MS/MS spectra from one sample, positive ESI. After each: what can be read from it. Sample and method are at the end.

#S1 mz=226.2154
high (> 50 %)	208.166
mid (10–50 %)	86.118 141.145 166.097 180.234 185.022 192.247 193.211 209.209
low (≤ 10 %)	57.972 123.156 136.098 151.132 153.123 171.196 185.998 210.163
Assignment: Best ion formula, uncertain: C14H28NO+. A better scan would help confirm this. Some main peaks are unassigned, so the spectrum may be mixed. Observed at 4719 s.

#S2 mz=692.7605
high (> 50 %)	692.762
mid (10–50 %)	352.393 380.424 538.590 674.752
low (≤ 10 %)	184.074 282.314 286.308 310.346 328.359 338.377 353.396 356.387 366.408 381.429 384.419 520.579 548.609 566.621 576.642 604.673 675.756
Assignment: Reads as inorganic or metal-containing ion. A better scan would help confirm this. Observed at 4669 s.

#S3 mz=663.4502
high (> 50 %)	495.263 [C30H40O4P+ (loss of C12H24)] 551.326 [C34H48O4P+ (loss of C8H16)] 607.388 [C38H56O4P+ (loss of C4H8)]
low (≤ 10 %)	439.202 [C26H32O4P+] 663.451 [C42H64O4P+ (precursor)]
Assignment: Likely Tris(2,4-di-tert-butylphenyl)phosphate, CC(C)(C)c1ccc(OP(=O)(Oc2ccc(C(C)(C)C)cc2C(C)(C)C)Oc2ccc(C(C)(C)C)cc2C(C)(C)C)c(C(C)(C)C)c1 or a close isomer (C42H63O4P, [M+H]+). Observed at 4719 s.
Candidates for C42H63O4P [M+H]+, with the chance of each: Tris(2,4-di-tert-butylphenyl)phosphate, CC(C)(C)c1ccc(OP(=O)(Oc2ccc(C(C)(C)C)cc2C(C)(C)C)Oc2ccc(C(C)(C)C)cc2C(C)(C)C)c(C(C)(C)C)c1 (0.40); tris(3,5-ditert-butylphenyl) phosphate, CC(C)(C)c1cc(OP(=O)(Oc2cc(C(C)(C)C)cc(C(C)(C)C)c2)Oc2cc(C(C)(C)C)cc(C(C)(C)C)c2)cc(C(C)(C)C)c1 (0.04); other (0.56)

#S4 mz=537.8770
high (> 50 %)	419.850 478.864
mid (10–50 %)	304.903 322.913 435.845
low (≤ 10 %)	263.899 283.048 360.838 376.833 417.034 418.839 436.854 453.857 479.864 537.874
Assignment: Reads as inorganic or metal-containing ion. Observed at 4766 s.

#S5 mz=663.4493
high (> 50 %)	495.264 [C30H40O4P+ (loss of C12H24)] 551.326 [C34H48O4P+ (loss of C8H16)] 607.389 [C38H56O4P+ (loss of C4H8)]
mid (10–50 %)	663.451 [C42H64O4P+ (precursor)]
low (≤ 10 %)	439.202 [C26H32O4P+]
Assignment: Likely Tris(2,4-di-tert-butylphenyl)phosphate, CC(C)(C)c1ccc(OP(=O)(Oc2ccc(C(C)(C)C)cc2C(C)(C)C)Oc2ccc(C(C)(C)C)cc2C(C)(C)C)c(C(C)(C)C)c1 or a close isomer (C42H63O4P, [M+H]+). Observed at 4801 s.
Candidates for C42H63O4P [M+H]+, with the chance of each: Tris(2,4-di-tert-butylphenyl)phosphate, CC(C)(C)c1ccc(OP(=O)(Oc2ccc(C(C)(C)C)cc2C(C)(C)C)Oc2ccc(C(C)(C)C)cc2C(C)(C)C)c(C(C)(C)C)c1 (0.43); tris(3,5-ditert-butylphenyl) phosphate, CC(C)(C)c1cc(OP(=O)(Oc2cc(C(C)(C)C)cc(C(C)(C)C)c2)Oc2cc(C(C)(C)C)cc(C(C)(C)C)c2)cc(C(C)(C)C)c1 (0.04); other (0.53)

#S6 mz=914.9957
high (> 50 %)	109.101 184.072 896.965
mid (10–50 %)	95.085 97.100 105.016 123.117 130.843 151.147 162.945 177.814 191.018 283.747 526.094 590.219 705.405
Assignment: Low-mass fragments fit 151.147 C11H19+, 123.117 C9H15+, 109.101 C8H13+, 97.100 C7H13+, 95.085 C7H11+. Observed at 4580 s.

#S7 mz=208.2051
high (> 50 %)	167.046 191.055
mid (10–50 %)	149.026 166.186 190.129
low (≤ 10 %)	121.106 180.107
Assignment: Ion formula C14H26N+; adduct and structure open. A better scan would help confirm this. Some main peaks are unassigned, so the spectrum may be mixed. Observed at 4868 s.

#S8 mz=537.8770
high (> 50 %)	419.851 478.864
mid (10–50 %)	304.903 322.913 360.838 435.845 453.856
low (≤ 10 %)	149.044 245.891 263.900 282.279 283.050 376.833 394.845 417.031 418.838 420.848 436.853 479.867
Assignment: Reads as inorganic or metal-containing ion. Observed at 4831 s.

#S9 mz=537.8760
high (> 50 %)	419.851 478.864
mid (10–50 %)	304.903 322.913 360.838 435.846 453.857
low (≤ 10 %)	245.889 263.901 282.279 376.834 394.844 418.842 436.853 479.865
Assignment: Reads as inorganic or metal-containing ion. Observed at 4896 s.

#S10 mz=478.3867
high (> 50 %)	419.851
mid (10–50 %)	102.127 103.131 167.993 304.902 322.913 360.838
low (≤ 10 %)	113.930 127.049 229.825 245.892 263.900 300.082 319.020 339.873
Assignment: Best ion formula, uncertain: C29H52NO4+. A better scan would help confirm this. Some main peaks are unassigned, so the spectrum may be mixed. Observed at 4936 s.

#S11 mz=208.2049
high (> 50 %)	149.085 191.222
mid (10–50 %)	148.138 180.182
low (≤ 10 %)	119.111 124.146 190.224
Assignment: Best ion formula, uncertain: C14H26N+. Some main peaks are unassigned, so the spectrum may be mixed. Observed at 4944 s.

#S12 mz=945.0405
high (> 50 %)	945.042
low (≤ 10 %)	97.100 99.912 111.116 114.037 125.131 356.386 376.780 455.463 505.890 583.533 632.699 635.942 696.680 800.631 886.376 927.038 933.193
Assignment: Low-mass fragments fit 125.131 C9H17+, 97.100 C7H13+. Observed at 4609 s.

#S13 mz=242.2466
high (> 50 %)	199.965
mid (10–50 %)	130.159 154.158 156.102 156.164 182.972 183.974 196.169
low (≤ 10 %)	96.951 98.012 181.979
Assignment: Low-mass fragments fit 154.158 C10H20N+, 130.159 C8H20N+. Observed at 4818 s.

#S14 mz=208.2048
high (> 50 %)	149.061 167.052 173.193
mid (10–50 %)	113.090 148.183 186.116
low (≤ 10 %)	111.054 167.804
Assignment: Best ion formula, uncertain: C14H26N+. Some main peaks are unassigned, so the spectrum may be mixed. Observed at 4795 s.

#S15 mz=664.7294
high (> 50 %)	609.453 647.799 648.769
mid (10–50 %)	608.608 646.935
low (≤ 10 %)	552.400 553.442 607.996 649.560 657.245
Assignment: Reads as inorganic or metal-containing ion. Observed at 4849 s.

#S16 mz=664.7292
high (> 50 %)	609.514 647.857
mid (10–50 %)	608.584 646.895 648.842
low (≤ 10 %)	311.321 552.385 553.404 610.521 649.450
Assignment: Reads as inorganic or metal-containing ion. Observed at 4933 s.

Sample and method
Sample origin: Homo sapiens
Instrument: LTQ Orbitrap Velos
Time: 48 h
Material: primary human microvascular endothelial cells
Extract: MPLEx chloroform phase (lipids)
Treatment: mock infection
Method: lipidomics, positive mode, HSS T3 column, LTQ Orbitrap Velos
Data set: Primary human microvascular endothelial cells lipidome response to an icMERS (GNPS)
Keywords: omics, lipidomics, MERS-CoV
